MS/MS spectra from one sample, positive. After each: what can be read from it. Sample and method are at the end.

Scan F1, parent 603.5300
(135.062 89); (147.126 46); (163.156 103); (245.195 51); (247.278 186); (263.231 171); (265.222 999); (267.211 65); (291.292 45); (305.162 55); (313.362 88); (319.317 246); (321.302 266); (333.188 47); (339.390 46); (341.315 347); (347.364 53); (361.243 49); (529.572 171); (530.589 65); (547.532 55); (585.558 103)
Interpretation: Tentative composition C39H71O4+. This scan alone may not settle the call. Retention 4727 s.

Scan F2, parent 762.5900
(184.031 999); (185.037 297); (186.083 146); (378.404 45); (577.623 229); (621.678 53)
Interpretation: Tentative composition C42H85NO8P+. This scan alone may not settle the call. Retention 4729 s.

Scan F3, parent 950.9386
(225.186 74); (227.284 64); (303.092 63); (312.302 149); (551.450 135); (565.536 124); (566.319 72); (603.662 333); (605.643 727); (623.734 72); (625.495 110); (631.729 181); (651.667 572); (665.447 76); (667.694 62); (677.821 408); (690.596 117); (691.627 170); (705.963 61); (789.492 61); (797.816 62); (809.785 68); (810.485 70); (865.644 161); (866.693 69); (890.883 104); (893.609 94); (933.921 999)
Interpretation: Tentative composition C61H124NO5+. This scan alone may not settle the call. Retention 4733 s.

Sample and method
Organism or sample type: Homo sapiens
Instrument: LTQ Orbitrap Velos
Preparation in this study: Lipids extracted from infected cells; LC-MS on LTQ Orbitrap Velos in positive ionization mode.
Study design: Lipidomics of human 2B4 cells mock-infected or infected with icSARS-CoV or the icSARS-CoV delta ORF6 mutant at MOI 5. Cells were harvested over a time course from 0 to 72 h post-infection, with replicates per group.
Treatment: icSARS-CoV infection
Time: 24 h post-infection
Method: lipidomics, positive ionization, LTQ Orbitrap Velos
Strain: 2B4
Material: cells
Dose: MOI 5
Dataset: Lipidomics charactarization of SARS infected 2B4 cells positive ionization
Keywords: proteomics
